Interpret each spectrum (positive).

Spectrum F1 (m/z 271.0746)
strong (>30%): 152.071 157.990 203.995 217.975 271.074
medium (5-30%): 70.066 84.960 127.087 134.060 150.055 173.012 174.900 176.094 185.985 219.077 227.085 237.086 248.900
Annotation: C11H15N2O4S+; most likely C11H14N2O4S as [M+H]+. No structure assigned. Confidence 0.73. Retention time: 0.5 min.
Peak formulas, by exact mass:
- 70.066 = C4H8N+
- 127.087 = C6H11N2O+
- 134.060 = C8H8NO+
- 150.055 = C8H8NO2+
- 152.071 = C8H10NO2+
- 176.094 = C10H12N2O+•
- 219.077 = C11H11N2O3+ loss of H4OS
- 227.085 = C10H15N2O2S+ loss of CO2
- 271.074 = precursor
Candidates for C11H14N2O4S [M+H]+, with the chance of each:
- Cc1ncc(CO)c(C2NC(C(=O)O)CS2)c1O 22%
- Cc1ncc(CO)c(C=NC(CS)C(=O)O)c1O (in silico) 4%
- not listed 74%

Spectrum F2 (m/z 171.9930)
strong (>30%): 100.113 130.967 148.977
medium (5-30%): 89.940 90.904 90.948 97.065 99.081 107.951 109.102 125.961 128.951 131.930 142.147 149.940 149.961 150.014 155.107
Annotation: Reads as inorganic or metal-containing ion. Confidence 0.80. Retention time: 0.6 min.

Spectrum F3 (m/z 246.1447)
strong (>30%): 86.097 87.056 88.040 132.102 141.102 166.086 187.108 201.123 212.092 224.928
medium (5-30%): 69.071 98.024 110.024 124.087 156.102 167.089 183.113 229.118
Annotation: C10H20N3O4+; most likely C10H19N3O4 as [M+H]+. No structure assigned. Likely class: Carboxylic acids and derivatives. Confidence 0.97. Retention time: 0.6 min.
Peak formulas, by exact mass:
- 69.071 = C5H9+
- 86.097 = C5H12N+
- 87.056 = C3H7N2O+
- 88.040 = C3H6NO2+
- 98.024 = C4H4NO2+
- 110.024 = C5H4NO2+
- 124.087 = C6H10N3+
- 132.102 = C6H14NO2+
- 141.102 = C7H13N2O+
- 156.102 = C8H14NO2+ loss of C2H6N2O2
- 166.086 = C9H12NO2+ loss of CH8N2O2
- 183.113 = C9H15N2O2+ loss of CH5NO2
- 187.108 = C8H15N2O3+ loss of C2H5NO
- 201.123 = C9H17N2O3+ loss of CH3NO
- 229.118 = C10H17N2O4+ loss of NH3
Candidates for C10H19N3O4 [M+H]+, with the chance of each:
- Asn-Leu, CC(C)CC(NC(=O)C(N)CC(N)=O)C(=O)O 12%
- Asparaginyl-Isoleucine, CCC(C)C(NC(=O)C(N)CC(N)=O)C(=O)O 4%
- not listed 84%

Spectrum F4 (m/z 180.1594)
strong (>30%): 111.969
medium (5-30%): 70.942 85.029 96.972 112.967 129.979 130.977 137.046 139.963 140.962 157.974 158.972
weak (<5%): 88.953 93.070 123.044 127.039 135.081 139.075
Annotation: Reads as inorganic or metal-containing ion. A better scan would help confirm this. Confidence 0.78. Retention time: 0.6 min.

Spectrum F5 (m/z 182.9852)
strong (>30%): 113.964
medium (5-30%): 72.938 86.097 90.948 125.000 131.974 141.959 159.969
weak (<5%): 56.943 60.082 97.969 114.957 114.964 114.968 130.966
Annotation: Reads as inorganic or metal-containing ion. Confidence 0.80. Retention time: 0.5 min.

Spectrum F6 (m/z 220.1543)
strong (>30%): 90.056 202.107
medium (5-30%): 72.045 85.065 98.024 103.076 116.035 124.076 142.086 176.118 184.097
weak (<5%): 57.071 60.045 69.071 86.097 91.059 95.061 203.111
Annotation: Tentative composition C10H22NO4+. A better scan would help confirm this. Confidence 0.76. Retention time: 0.6 min.
Peak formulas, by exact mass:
- 69.071 = C5H9+
- 72.045 = C3H6NO+
- 85.065 = C5H9O+
- 90.056 = C3H8NO2+
- 98.024 = C4H4NO2+
- 103.076 = C5H11O2+
- 116.035 = C4H6NO3+
- 124.076 = C7H10NO+ loss of C3H12O3
- 142.086 = C7H12NO2+ loss of C3H10O2

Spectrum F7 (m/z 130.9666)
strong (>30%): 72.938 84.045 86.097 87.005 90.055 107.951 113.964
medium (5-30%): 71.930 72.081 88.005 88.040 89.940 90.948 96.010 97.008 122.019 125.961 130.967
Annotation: Probably not a sample metabolite as such: iron adduct ion, FeC2H5NO2+. Confidence 0.97. Retention time: 0.6 min.

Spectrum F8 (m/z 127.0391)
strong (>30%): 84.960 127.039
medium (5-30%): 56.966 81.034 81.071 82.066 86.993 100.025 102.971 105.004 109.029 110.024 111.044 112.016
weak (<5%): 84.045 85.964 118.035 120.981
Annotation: Composition C6H7O3+; not identified further. Retention time: 0.5 min.

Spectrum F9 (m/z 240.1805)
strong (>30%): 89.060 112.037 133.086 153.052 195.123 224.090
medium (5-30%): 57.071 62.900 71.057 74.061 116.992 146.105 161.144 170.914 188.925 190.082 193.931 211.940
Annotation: Tentatively 3,6,9,12-Tetraoxatetradecan-1-ol, CCOCCOCCOCCOCCO (C10H22O5, [M+NH4]+). Retention time: 0.6 min.

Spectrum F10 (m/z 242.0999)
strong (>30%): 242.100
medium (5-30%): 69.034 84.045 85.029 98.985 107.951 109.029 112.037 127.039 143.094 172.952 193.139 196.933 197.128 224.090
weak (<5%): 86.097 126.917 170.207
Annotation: Tentative composition C9H17NNaO5+. Confidence 0.59. Retention time: 0.6 min.
Peak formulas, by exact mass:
- 69.034 = C4H5O+
- 84.045 = C4H6NO+
- 85.029 = C4H5O2+
- 86.097 = C5H12N+
- 109.029 = C6H5O2+
- 112.037 = C3H7NNaO2+
- 127.039 = C6H7O3+
- 224.090 = C9H15NNaO4+ loss of H2O
- 242.100 = precursor

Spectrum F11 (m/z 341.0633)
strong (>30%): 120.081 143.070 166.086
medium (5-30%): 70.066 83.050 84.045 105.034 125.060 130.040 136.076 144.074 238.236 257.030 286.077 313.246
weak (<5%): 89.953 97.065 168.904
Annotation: Low-mass fragments fit 143.070 C7H11O3+, 136.076 C8H10NO+, 130.040 C7H4N3+, 125.060 C7H9O2+, 120.081 C8H10N+. Possible markers: 120.081 (phenylalanine immonium). Retention time: 0.5 min.

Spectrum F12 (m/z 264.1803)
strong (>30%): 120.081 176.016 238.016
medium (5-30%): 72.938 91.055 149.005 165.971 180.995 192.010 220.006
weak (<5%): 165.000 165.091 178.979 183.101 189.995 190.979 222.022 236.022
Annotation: Tentative composition C12H26NO5+. This spectrum alone may not be enough to confirm it. Much of the strong signal is not assigned to this ion. Retention time: 0.5 min.

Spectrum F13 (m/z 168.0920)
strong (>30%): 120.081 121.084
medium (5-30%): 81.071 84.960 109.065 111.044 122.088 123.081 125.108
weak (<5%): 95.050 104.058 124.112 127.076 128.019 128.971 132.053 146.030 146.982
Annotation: No annotation. Retention time: 0.5 min.

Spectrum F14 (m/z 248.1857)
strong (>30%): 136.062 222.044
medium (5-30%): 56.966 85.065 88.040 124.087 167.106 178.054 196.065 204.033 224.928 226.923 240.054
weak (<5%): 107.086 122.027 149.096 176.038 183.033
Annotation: Tentative composition C12H26NO4+. A better scan would help confirm this. Much of the strong signal is not assigned to this ion. Retention time: 0.5 min.

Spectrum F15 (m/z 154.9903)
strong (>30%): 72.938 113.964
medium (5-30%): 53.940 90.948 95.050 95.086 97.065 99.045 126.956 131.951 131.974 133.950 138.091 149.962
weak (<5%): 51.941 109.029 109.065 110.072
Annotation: Reads as inorganic or metal-containing ion. Confidence 0.80. Retention time: 0.6 min.

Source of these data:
Organism: Homo sapiens
Instrument: Q Exactive
Study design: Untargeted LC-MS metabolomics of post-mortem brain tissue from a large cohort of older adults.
Sample metadata: material: brain tissue
Title: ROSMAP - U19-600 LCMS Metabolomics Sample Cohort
